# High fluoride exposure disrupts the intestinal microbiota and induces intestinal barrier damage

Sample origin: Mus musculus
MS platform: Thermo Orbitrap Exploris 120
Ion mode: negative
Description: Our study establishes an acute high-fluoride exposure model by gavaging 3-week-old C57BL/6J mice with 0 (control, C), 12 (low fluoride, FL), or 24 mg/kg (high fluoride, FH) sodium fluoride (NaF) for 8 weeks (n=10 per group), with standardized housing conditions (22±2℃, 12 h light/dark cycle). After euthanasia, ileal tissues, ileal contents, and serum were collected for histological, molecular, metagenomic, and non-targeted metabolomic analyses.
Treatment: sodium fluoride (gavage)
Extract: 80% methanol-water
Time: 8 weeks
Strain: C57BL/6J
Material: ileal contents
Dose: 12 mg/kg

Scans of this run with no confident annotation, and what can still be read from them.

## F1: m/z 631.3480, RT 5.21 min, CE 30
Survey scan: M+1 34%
71.0137	2
85.0294	5	C4H5O2-
99.0086	2
103.0035	3
113.0242	24	C5H5O3-
175.0244	13	C6H7O6-
455.3153	100	C29H43O4-
456.3188	5
631.3474	8	C35H51O10- (precursor)
-> Likely formula C35H52O10 ([M-H]-, ion C35H51O10-).

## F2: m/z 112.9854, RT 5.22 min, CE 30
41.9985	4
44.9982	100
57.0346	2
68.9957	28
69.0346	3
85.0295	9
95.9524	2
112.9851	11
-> Ion formula C2F3O2-; adduct and structure open. Some main peaks are unassigned, so the spectrum may be mixed.

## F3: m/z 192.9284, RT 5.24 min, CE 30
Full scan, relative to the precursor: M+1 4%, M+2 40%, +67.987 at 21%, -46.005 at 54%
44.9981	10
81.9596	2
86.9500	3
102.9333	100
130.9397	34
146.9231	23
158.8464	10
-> Likely inorganic or metal-containing ion.

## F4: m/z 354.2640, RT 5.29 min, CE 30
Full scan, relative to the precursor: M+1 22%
74.0246	71	C2H4NO2-
174.8631	2
308.2599	2
310.2751	3	C19H36NO2- loss of CO2
354.2637	100	C20H36NO4- (precursor)
-> A weak lead: FA 18:1;O amide of glycine, C20H37NO4, [M-H]-.

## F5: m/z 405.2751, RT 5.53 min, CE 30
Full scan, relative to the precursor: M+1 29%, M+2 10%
58.0297	2
101.0712	2
127.0510	48	C5H7N2O2-
128.0352	6	C5H6NO3-
145.0615	61	C5H9N2O3-
233.2269	4	C17H29-
343.2747	36	C22H35N2O- loss of CH2O3
361.2841	6
387.2625	8
405.2733	100	C23H37N2O4- (precursor)
-> Likely the lipid FA 18:3 amide of glutamine (C23H38N2O4, [M-H]-).

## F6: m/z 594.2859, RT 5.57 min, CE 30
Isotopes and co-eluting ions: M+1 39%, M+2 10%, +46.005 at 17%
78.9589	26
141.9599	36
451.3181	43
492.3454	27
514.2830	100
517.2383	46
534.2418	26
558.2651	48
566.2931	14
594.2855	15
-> Tentative formulas, best first: C27H49NO9PS- (score 0.09, explains 66%). Mass differences fit 2 H2O to 558.2651.

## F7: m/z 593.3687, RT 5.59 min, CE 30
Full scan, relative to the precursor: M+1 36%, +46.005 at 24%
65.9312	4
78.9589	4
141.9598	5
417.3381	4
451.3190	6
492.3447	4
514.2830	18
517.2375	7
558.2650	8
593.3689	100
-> Ion formula probably C33H53O9-.

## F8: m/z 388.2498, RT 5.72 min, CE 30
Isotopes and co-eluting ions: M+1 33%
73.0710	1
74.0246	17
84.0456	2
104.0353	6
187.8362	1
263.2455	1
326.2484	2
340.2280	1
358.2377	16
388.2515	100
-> Unknown.

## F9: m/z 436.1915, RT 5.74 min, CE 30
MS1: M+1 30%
83.9307	36
101.9413	100
152.9960	40	C4H6ClO4-
307.2642	37
372.1755	42	C19H31ClNO2S- loss of CH2O2 + H2O
374.1926	53	C19H33ClNO2S- loss of CH2O3
390.1855	36	C19H33ClNO3S- loss of CH2O2
392.2018	98	C19H35ClNO3S- loss of CO2
393.3125	19
410.2119	28
-> Ion formula probably C20H35ClNO5S-. This ion alone may not settle the call.

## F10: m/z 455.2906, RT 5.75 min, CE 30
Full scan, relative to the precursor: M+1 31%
102.9331	11
125.0717	9	C6H9N2O-
127.0511	78	C5H7N2O2-
145.0616	100	C5H9N2O3-
227.2018	16	C14H27O2-
317.1774	9
319.1931	20	C22H25NO-•
365.1988	21	C23H27NO3-•
437.2773	11
455.2913	79	C27H39N2O4- (precursor)
-> A weak lead: FA 22:6 amide of glutamine, C27H40N2O4, [M-H]-.

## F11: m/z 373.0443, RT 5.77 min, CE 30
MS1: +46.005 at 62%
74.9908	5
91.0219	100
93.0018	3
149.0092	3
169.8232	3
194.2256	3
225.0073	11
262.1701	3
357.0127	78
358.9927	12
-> Tentative formulas, best first: C15H18ClN2O3S2- (score 0.19, explains 70%).

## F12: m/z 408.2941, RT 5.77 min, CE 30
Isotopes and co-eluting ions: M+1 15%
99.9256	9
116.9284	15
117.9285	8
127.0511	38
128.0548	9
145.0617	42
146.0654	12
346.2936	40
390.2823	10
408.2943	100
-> Ion formula C23H39N2O4-; adduct and structure open. What was isolated is the M+1 isotope of that ion.

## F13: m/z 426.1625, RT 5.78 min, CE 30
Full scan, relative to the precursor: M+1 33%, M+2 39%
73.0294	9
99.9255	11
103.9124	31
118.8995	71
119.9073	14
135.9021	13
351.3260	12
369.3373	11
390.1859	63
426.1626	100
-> Mass differences fit HCl to 390.1859.

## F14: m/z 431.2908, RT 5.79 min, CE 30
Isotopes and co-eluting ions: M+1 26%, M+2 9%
101.0719	4	C4H9N2O-
109.0402	4	C5H5N2O-
125.0715	7	C6H9N2O-
127.0511	61	C5H7N2O2-
128.0351	8	C5H6NO3-
145.0616	85	C5H9N2O3-
259.2425	8	C19H31-
369.2897	13	C24H37N2O- loss of CH2O3
413.2794	12	C25H37N2O3- loss of H2O
431.2908	100	C25H39N2O4- (precursor)
-> Likely the lipid FA 20:4 amide of glutamine (C25H40N2O4, [M-H]-).

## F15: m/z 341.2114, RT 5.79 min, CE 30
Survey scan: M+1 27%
59.0138	13	C2H3O2-
71.0501	100	C4H7O-
97.0656	27	C6H9O-
123.0815	22	C8H11O-
149.0970	9	C10H13O-
159.1179	8	C12H15-
295.2997	27
297.2213	32	C21H29O- loss of CO2
306.7481	18
341.2085	18	C22H29O3- (precursor)
-> Likely formula C22H30O3 ([M-H]-, ion C22H29O3-).

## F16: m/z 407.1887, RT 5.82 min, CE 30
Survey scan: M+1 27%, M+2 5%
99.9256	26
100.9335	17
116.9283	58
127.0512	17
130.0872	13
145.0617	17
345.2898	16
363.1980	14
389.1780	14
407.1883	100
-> Mass differences fit H2O to 389.1780, CO2 to 363.1980.

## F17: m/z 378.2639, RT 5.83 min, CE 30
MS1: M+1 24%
72.0454	3
74.0246	68	C2H4NO2-
116.9290	3
118.0505	5	C4H8NO3-
290.2487	12	C19H32NO- loss of C3H4O3
316.2265	45	C20H30NO2- loss of C2H6O2
316.2671	4
334.1870	4
334.2382	100	C20H32NO3- loss of C2H4O
378.2638	6	C22H36NO4- (precursor)
-> A weak lead: FA 18:3 amide of threonine, C22H37NO4, [M-H]-.

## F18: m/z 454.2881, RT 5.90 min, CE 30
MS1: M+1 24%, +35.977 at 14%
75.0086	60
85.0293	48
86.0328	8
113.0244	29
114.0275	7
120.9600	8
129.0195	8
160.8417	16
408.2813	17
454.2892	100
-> Ion formula C25H41O7-; adduct and structure open. What was isolated is the M+1 isotope of that ion.

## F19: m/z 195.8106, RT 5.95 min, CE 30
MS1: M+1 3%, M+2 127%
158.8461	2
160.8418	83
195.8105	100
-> Likely inorganic or metal-containing ion. A better scan would help confirm this.

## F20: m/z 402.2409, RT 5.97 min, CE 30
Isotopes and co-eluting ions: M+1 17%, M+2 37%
74.0247	13	C2H4NO2-
299.0818	11
304.2638	13	C20H34NO- loss of CH3ClO3
318.2417	11
336.2545	74	C20H34NO3- loss of CH3ClO
336.8474	9
366.2651	100	C21H36NO4- loss of HCl
-> A weak lead: FA 18:2 amide of serine, C21H37NO4, [M+Cl]-.

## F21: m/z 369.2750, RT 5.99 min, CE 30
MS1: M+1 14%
70.0297	7	C3H4NO-
100.9335	6
114.0195	29	C4H4NO3-
116.9283	26
131.0460	21	C4H7N2O3-
254.2485	25	C16H32NO-
325.1835	10
325.2851	8	C19H37N2O2- loss of CO2
351.2641	100	C20H35N2O3- loss of H2O
369.2747	59	C20H37N2O4- (precursor)
-> Likely 4-amino-2-(hexadecanoylamino)-4-oxobutanoic acid, CCCCCCCCCCCCCCCC(=O)NC(CC(N)=O)C(=O)O or a close isomer (C20H38N2O4, [M-H]-).
Possible structures for C20H38N2O4 [M-H]- (probability): 73% 4-amino-2-(hexadecanoylamino)-4-oxobutanoic acid, CCCCCCCCCCCCCCCC(=O)NC(CC(N)=O)C(=O)O; 27% none of these

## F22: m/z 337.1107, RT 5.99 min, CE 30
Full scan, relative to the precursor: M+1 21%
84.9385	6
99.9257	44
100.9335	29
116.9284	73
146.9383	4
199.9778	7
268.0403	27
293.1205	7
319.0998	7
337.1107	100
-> Mass differences fit H2O to 319.0998, CO2 to 293.1205.

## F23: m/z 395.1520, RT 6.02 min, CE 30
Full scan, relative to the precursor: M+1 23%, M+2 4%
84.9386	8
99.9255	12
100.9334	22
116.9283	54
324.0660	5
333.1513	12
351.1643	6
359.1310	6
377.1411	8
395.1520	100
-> Mass differences fit H2O to 377.1411, 2 H2O to 359.1310.

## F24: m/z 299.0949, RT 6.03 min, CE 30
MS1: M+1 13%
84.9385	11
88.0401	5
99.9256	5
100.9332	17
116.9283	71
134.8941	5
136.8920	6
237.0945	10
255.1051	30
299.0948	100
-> Mass differences fit CO2 to 255.1051.

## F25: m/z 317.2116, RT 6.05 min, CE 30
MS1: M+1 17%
59.0138	75	C2H3O2-
71.0137	30	C3H3O2-
109.0658	15	C7H9O-
116.9283	73
129.0554	27	C6H9O3-
163.1487	20	C12H19-
203.1801	53	C15H23-
273.2220	29	C19H29O- loss of CO2
299.7747	19
317.2115	100	C20H29O3- (precursor)
-> Likely the lipid FA 20:5;O (C20H30O3, [M-H]-).

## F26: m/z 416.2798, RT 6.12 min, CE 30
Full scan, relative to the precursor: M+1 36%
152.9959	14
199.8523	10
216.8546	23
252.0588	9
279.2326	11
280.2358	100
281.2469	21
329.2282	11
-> Ion formula C25H38NO4-; adduct and structure open. A better scan would help confirm this. Some main peaks are unassigned, so the spectrum may be mixed.

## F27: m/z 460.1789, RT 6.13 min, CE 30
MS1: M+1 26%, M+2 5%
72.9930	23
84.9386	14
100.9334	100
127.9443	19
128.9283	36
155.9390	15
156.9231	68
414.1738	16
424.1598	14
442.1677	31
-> Mass differences fit H2O to 442.1677, CH2O2 to 414.1738.

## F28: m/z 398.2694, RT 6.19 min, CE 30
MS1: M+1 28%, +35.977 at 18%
88.0402	100	C3H6NO2-
398.2679	13	C25H36NO3- (precursor)
-> Likely formula C25H37NO3 ([M-H]-, ion C25H36NO3-).

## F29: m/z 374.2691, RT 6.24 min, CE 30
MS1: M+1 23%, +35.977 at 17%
88.0403	100	C3H6NO2-
374.2692	35	C23H36NO3- (precursor)
-> Likely formula C23H37NO3 ([M-H]-, ion C23H36NO3-).

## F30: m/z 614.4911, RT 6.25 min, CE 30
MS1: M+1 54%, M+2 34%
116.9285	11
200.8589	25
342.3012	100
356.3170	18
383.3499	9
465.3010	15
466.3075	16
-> Tentative formulas, best first: C36H69ClNO4- (score 0.22, explains 43%).
